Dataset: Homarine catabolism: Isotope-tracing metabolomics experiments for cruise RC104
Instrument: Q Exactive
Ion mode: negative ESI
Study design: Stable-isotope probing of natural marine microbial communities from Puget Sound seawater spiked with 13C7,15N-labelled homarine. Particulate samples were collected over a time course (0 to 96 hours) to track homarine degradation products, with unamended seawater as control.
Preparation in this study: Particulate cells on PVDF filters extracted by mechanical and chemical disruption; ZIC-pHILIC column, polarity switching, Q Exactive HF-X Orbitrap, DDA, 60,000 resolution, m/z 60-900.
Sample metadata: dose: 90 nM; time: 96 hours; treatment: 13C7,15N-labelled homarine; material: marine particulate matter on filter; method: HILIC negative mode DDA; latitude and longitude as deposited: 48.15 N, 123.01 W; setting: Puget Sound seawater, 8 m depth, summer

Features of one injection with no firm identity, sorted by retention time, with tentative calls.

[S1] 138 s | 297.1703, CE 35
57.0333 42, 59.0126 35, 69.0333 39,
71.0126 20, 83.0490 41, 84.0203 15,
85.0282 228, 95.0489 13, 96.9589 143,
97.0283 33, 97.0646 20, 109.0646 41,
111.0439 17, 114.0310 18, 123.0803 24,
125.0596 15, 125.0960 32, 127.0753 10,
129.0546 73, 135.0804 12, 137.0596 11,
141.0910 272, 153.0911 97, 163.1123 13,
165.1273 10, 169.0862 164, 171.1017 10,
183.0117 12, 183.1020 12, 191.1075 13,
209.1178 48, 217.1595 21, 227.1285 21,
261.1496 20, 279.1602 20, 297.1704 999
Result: The ion is C16H25O5-. Another ion of the same compound would help confirm this.

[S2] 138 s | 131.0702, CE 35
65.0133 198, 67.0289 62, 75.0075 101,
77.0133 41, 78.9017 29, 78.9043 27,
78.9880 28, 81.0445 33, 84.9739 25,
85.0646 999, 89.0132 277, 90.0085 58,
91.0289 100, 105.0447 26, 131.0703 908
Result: Mass differences fit CH2O2 to 85.0646, C4H8 to 75.0075. Ion formula probably C6H11O3-. This scan alone may not settle the call.

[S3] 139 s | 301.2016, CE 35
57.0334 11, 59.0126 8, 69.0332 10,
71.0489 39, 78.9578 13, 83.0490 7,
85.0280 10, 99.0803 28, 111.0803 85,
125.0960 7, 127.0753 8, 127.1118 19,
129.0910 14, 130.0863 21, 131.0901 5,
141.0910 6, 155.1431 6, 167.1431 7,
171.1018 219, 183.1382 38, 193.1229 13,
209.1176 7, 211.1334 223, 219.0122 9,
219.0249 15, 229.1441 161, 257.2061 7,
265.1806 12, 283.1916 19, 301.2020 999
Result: A weak lead: FA 16:1;O3, C16H30O5, [M-H]-.

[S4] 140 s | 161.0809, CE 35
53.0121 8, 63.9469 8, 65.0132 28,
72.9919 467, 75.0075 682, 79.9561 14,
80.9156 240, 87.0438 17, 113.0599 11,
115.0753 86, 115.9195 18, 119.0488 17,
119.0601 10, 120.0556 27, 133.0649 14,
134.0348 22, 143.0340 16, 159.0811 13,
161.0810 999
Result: Mass differences fit CH2O2 to 115.0753. Ion formula probably C7H13O4-. Another ion of the same compound would help confirm this.

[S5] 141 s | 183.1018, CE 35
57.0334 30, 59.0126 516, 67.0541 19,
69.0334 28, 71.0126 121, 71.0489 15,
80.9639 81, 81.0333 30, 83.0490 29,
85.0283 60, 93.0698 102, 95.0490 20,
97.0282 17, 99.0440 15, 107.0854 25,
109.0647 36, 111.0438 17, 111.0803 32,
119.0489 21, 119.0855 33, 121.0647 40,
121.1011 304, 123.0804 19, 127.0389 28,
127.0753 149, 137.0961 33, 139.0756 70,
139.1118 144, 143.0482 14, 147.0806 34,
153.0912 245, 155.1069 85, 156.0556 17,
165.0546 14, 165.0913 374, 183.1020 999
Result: Mass differences fit H2O to 165.0913, CO to 155.1069, CH2O to 153.0912, CO2 to 139.1118. The ion is C10H15O3-. This scan alone may not settle the call.

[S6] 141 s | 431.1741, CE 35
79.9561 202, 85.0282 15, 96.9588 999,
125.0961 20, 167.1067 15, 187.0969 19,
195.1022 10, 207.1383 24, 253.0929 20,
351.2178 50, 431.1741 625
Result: Tentative formulas, best first: C22H28FN4S2-, score 0.32.

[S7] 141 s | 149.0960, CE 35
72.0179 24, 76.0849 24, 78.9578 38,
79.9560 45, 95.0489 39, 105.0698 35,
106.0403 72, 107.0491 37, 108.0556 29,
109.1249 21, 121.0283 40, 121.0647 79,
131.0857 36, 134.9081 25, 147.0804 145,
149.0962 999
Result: Mass differences fit H2O to 131.0857, C2H4 to 121.0647, C3H6 to 107.0491. Ion formula probably C10H13O-. May be an in-source fragment.

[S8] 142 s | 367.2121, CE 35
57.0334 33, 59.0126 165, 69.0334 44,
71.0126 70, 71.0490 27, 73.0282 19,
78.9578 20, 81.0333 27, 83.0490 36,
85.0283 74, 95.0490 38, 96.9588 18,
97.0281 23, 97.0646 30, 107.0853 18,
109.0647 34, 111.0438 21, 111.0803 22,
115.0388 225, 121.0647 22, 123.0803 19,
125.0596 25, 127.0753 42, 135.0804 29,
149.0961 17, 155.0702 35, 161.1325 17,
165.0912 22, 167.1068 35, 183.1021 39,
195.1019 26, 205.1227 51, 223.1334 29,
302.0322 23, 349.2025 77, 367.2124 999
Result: Mass differences fit H2O to 349.2025. Ion formula probably C20H31O6-. This scan alone may not settle the call.

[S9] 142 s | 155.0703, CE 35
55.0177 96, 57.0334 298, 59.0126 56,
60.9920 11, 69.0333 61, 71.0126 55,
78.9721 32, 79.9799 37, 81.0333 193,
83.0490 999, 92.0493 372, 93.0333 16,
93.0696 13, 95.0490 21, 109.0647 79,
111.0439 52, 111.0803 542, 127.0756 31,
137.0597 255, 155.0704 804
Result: Mass differences fit H2O to 137.0597, CO2 to 111.0803. Ion formula probably C8H11O3-. May be an in-source fragment.

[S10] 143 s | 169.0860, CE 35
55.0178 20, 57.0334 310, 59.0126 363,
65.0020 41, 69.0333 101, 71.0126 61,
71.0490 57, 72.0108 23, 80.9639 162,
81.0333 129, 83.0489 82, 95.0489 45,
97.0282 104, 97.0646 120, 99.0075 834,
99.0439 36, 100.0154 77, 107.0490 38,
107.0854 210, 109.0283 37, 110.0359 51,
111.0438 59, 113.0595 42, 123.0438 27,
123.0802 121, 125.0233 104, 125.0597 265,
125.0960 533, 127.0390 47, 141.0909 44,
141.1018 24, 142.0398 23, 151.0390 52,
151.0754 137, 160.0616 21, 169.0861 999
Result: Mass differences fit H2O to 151.0754, CO2 to 125.0960, CH2O2 to 123.0802. The ion is C9H13O3-. May be an in-source fragment.

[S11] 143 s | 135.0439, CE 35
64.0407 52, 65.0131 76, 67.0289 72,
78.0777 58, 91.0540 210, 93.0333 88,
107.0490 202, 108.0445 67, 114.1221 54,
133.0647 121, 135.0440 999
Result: Mass differences fit CO to 107.0490, C2H2O to 93.0333, CO2 to 91.0540. Ion formula probably C8H7O2-. May be an in-source fragment.

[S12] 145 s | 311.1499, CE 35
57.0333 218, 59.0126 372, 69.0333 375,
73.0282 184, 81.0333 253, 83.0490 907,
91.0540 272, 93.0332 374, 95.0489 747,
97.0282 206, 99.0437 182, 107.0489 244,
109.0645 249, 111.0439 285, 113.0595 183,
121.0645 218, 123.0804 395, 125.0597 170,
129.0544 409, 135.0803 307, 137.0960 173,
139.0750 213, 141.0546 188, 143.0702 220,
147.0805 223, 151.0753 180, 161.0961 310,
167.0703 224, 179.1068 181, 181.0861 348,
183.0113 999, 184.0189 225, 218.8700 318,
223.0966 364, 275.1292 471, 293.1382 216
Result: Mass differences fit 2 H2O to 275.1292. Ion formula probably C16H23O6-. Another ion of the same compound would help confirm this.

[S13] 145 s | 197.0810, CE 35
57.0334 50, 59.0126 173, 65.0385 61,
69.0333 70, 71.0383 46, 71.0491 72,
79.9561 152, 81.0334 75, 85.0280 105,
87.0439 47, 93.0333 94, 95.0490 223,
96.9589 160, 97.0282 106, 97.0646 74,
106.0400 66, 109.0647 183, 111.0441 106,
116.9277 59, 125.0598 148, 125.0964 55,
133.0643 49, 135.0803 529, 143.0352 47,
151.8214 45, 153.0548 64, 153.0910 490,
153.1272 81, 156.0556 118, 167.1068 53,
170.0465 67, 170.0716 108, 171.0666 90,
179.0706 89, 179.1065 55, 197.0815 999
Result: Mass differences fit H2O to 179.0706, CO2 to 153.0910, C5H8O4 to 65.0385. The ion is C10H13O4-.

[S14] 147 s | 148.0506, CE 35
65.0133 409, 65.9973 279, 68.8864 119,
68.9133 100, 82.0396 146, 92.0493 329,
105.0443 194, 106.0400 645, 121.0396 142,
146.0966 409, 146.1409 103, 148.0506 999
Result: Mass differences fit HCN to 121.0396, C2H2O to 106.0400, HNCO to 105.0443.

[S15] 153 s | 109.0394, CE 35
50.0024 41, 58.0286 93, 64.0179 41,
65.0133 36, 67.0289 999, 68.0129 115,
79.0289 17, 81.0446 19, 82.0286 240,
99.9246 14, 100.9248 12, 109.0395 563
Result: Mass differences fit HCN to 82.0286, C2H2O to 67.0289.

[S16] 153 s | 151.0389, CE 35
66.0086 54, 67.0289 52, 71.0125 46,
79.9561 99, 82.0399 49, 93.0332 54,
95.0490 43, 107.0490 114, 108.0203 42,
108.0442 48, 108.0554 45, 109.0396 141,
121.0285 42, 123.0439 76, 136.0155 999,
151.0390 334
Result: Mass differences fit CO2 to 107.0490. Ion formula probably C8H7O3-. This scan alone may not settle the call.
